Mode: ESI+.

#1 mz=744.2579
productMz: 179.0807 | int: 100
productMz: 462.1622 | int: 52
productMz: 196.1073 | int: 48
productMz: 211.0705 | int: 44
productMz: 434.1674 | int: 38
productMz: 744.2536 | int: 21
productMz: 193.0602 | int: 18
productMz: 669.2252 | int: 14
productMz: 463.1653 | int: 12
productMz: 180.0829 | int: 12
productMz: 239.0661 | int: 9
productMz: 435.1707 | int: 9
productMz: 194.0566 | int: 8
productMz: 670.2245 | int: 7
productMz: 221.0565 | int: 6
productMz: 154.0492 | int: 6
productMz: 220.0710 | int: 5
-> Mass differences fit C2H5NO2 to 669.2252. Fragments with one fitting formula: 154.0492 C7H8NO3+. Retention 6.0 min.

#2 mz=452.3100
productMz: 452.3115 | int: 100 | id: C24H42N3O5+ precursor
productMz: 110.0702 | int: 78 | id: C5H8N3+
productMz: 156.0759 | int: 38 | id: C6H10N3O2+
productMz: 406.3044 | int: 12 | id: C23H40N3O3+ loss of CH2O2
productMz: 365.2429 | int: 8 | id: C23H31N3O+•
productMz: 157.0788 | int: 5
-> Likely formula C24H41N3O5 ([M+H]+, ion C24H42N3O5+). (p = 0.81). Retention 7.7 min.
Candidates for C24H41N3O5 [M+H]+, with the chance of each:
0.12 O=C(O)CCCCCCCCCCCCCCCCC(=O)NC(Cc1cnc[nH]1)C(=O)O (in silico)
0.07 O=C(CCCCCCCC1OC1CCCCCCCCO)NC(Cc1cnc[nH]1)C(=O)O (in silico)
0.81 other

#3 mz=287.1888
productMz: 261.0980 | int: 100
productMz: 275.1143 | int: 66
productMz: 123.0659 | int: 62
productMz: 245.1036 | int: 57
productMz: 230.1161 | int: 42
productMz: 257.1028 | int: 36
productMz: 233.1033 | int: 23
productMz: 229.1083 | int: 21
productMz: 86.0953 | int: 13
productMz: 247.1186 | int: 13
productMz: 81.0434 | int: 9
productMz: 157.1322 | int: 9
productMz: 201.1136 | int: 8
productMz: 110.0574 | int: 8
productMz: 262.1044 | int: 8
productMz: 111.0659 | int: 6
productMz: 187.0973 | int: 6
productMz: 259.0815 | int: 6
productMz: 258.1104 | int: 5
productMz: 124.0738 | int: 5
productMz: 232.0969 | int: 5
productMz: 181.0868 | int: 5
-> Fragments with one fitting formula: 157.1322 C8H17N2O+, 111.0659 C4H7N4+, 86.0953 C5H12N+. Retention 2.3 min.

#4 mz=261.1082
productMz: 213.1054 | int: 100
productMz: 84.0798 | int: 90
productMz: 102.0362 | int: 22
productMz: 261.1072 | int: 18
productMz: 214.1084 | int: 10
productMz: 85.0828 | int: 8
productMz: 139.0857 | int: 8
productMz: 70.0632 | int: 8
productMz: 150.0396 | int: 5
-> Mass differences fit CH4S to 213.1054. Fragments with one fitting formula: 139.0857 C7H11N2O+, 84.0798 C5H10N+. Possible markers: 84.0798 (lysine or pipecolate immonium). Retention 4.6 min.

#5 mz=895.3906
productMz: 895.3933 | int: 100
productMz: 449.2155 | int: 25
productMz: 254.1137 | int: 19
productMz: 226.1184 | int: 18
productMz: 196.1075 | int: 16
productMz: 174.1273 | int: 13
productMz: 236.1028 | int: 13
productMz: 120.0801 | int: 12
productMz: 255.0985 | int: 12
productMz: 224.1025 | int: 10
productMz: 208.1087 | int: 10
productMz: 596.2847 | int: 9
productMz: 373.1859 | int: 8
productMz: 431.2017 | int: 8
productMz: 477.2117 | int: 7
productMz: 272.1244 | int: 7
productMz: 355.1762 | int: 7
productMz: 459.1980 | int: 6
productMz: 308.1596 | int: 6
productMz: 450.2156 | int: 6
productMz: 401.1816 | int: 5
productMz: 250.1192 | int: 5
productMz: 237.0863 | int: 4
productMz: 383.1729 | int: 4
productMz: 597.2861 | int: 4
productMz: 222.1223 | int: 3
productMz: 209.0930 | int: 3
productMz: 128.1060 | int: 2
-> Fragments with one fitting formula: 128.1060 C7H14NO+, 120.0801 C8H10N+. Possible markers: 120.0801 (phenylalanine immonium). Retention 6.0 min.

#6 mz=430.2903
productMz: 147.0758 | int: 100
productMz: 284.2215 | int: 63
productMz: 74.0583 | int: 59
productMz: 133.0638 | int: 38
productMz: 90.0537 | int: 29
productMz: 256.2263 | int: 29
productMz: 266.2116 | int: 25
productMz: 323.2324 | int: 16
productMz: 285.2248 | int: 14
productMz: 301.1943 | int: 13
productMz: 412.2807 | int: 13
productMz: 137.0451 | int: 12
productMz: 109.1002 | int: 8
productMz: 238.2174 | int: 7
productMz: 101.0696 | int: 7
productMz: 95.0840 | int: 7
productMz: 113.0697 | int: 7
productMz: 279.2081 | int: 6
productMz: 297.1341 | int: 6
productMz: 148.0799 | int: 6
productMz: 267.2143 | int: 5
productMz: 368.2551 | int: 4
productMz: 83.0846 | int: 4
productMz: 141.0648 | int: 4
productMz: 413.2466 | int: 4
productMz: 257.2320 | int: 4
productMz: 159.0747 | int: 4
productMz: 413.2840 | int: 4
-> Composition C21H40N3O6+; not identified further. This ion alone may not settle the call. Retention 9.7 min.

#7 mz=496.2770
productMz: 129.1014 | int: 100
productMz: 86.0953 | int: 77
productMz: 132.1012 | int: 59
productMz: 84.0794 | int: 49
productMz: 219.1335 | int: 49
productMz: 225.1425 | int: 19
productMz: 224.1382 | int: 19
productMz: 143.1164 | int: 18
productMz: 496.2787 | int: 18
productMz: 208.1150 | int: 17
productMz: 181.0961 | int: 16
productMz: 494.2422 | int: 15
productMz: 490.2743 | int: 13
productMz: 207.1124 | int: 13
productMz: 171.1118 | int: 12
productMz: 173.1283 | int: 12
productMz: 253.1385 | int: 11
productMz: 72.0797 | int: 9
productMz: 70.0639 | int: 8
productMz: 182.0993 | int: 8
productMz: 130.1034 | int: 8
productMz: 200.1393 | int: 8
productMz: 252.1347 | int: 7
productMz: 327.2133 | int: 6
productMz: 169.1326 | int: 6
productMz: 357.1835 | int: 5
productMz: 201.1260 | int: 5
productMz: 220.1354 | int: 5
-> Fragments with one fitting formula: 171.1118 C8H15N2O2+, 169.1326 C9H17N2O+, 132.1012 C6H14NO2+, 129.1014 C6H13N2O+, 86.0953 C5H12N+, 72.0797 C4H10N+. Possible markers: 86.0953 (leucine or isoleucine immonium). Retention 5.3 min.

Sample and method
Sample origin: Burkholderia cenocepacia
Mass spectrometer: impact II
Preparation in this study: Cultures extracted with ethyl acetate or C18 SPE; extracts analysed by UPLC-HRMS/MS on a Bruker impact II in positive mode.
Strain: J2315
Medium: synthetic CF sputum medium (SCFM2)
Method: positive mode, impact II
Dataset: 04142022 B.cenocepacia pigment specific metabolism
